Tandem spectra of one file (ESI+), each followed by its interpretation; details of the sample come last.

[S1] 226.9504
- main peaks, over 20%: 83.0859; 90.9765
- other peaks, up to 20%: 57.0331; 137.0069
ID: Unassigned.

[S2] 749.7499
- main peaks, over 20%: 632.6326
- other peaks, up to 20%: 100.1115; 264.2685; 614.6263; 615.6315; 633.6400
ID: Low-mass fragments fit 100.1115 C6H14N+. Candidate ion formulas, none certain: C48H97N2O3+ 0.20.

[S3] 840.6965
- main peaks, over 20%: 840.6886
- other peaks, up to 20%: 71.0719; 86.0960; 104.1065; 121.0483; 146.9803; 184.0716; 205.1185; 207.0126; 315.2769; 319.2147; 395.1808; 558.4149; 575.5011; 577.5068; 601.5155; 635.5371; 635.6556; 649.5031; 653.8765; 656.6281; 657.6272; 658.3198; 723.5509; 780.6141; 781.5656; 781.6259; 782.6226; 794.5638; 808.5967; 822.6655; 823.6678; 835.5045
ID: Mass differences fit C3H9N to 781.6259. Low-mass fragments fit 104.1065 C5H14NO+, 86.0960 C5H12N+.

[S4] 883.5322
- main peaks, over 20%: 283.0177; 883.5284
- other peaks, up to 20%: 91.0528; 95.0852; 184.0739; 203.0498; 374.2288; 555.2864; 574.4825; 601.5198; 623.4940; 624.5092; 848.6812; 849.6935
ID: Likely formula C45H81O13P ([M+Na]+, ion C45H81NaO13P+). Class: Glycerophospholipids. This scan alone may not settle the call. (p = 0.89).
Annotated peaks: m/z 883.5284 precursor; m/z 601.5198 C39H69O4+; m/z 283.0177 C6H13NaO9P+; m/z 95.0852 C7H11+

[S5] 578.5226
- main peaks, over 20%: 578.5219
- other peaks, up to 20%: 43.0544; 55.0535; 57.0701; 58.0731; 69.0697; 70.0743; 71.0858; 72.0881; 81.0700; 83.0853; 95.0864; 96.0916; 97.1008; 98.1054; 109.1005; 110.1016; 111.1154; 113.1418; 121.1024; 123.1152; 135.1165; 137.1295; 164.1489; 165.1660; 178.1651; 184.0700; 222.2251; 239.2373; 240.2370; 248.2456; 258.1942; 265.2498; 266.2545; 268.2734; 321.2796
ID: Low-mass fragments fit 135.1165 C10H15+, 109.1005 C8H13+, 97.1008 C7H13+, 83.0853 C6H11+, 81.0700 C6H9+, 71.0858 C5H11+, 69.0697 C5H9+, 57.0701 C4H9+, 55.0535 C4H7+, 43.0544 C3H7+.

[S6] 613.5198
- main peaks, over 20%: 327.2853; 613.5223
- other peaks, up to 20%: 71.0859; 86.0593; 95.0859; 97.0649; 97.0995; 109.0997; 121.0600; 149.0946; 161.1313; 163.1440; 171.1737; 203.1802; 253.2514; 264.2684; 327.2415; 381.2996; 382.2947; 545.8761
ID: Low-mass fragments fit 163.1440 C7H19N2O2+, 97.0649 C6H9O+, 95.0859 C7H11+, 86.0593 C4H8NO+, 71.0859 C5H11+.

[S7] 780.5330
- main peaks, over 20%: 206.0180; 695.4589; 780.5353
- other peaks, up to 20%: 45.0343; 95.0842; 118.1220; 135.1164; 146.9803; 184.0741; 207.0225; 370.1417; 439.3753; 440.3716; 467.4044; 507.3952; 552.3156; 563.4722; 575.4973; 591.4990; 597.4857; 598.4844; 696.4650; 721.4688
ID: Low-mass fragments fit 118.1220 C6H16NO+, 45.0343 C2H5O+.

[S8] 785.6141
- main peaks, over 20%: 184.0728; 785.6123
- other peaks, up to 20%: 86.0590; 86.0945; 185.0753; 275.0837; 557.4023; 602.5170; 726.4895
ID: Tentatively the lipid PC O-36:4 (C44H82NO7P, [M+NH4]+). (p = 0.70).
Annotated peaks: m/z 785.6123 precursor; m/z 275.0837 C15H16O3P+; m/z 184.0728 C5H15NO4P+; m/z 86.0590 C4H8NO+

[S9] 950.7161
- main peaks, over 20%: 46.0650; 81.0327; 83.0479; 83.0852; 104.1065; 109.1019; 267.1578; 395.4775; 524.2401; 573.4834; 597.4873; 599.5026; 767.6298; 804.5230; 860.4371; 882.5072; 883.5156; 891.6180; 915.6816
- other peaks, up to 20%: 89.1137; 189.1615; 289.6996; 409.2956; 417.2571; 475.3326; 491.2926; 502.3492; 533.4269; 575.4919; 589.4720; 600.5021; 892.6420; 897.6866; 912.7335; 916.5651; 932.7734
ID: Mass differences fit H2O + NH3 to 915.6816. Low-mass fragments fit 104.1065 C5H14NO+, 83.0852 C6H11+, 46.0650 C2H8N+. Often a marker: 104.1065 (choline); isomers are possible.

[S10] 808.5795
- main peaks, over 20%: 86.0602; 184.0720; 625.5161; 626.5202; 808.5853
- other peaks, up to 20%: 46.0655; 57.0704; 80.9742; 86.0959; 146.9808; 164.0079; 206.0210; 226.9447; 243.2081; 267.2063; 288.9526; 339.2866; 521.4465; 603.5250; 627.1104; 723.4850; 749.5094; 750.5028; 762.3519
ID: Likely the lipid PC 38:5 (C46H82NO8P, [M+H]+). (p = 0.74).
Annotated peaks: m/z 808.5853 precursor; m/z 750.5028 C42H73NO8P+ loss of C4H10; m/z 749.5094 C43H74O8P+ loss of C3H9N; m/z 206.0210 C6H9NO5P+; m/z 184.0720 C9H12O4+•; m/z 86.0959 C5H12N+; m/z 86.0602 C4H8NO+; m/z 80.9742 H2O3P+; m/z 57.0704 C4H9+; m/z 46.0655 C2H8N+

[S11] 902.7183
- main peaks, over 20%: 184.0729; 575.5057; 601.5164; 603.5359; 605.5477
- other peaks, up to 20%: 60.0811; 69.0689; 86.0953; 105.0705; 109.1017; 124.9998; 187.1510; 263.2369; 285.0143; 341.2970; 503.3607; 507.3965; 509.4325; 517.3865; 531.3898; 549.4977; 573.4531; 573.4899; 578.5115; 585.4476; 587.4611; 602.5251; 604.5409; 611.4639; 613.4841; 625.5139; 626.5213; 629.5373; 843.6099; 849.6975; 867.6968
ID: Low-mass fragments fit 109.1017 C8H13+, 105.0705 C8H9+, 60.0811 C3H10N+.

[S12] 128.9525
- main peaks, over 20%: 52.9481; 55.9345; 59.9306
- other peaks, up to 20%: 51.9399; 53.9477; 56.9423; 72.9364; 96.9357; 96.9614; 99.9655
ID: Likely inorganic or metal-containing ion. (p = 0.80).

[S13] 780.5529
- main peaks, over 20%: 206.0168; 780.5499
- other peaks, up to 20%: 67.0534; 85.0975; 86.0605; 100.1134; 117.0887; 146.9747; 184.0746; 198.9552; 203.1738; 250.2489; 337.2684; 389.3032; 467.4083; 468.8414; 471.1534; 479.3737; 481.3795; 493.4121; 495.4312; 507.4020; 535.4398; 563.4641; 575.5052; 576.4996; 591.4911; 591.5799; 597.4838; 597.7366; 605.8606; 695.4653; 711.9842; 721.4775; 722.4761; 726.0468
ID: Tentative composition C44H79NO8P+. (p = 0.57).
Annotated peaks: m/z 780.5499 precursor; m/z 722.4761 C40H69NO8P+ loss of C4H10; m/z 721.4775 C41H70O8P+ loss of C3H9N; m/z 695.4653 C39H68O8P+ loss of C5H11N; m/z 591.4911 C37H68O3P+ loss of C7H11NO5; m/z 576.4996 C36H66NO4+; m/z 563.4641 C35H63O5+; m/z 535.4398 C36H57NO2+•; m/z 507.4020 C31H55O5+; m/z 493.4121 C30H55NO4+•; m/z 481.3795 C29H54O3P+; m/z 479.3737 C29H51O5+; m/z 467.4083 C29H55O4+; m/z 389.3032 C25H41O3+; m/z 184.0746 C12H10NO+; m/z 86.0605 C4H8NO+; m/z 67.0534 C5H7+

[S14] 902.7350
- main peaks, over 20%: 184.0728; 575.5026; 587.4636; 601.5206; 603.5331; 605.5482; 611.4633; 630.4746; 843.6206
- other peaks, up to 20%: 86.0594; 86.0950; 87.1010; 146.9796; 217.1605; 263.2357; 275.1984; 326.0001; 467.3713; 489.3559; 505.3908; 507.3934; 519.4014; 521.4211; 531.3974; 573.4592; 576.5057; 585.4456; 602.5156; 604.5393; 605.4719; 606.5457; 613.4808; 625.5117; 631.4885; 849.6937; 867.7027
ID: Mass differences fit H2O + NH3 to 867.7027. Low-mass fragments fit 86.0594 C4H8NO+.

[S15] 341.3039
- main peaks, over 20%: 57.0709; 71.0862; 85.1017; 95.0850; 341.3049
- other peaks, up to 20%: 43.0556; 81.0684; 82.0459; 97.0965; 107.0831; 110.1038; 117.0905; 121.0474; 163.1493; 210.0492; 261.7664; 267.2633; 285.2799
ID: Ion formula C21H41O3+; adduct and structure open. This scan alone may not settle the call.

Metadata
Sample origin: Homo sapiens
Acquired on: 6545 Q-TOF LC/MS
Data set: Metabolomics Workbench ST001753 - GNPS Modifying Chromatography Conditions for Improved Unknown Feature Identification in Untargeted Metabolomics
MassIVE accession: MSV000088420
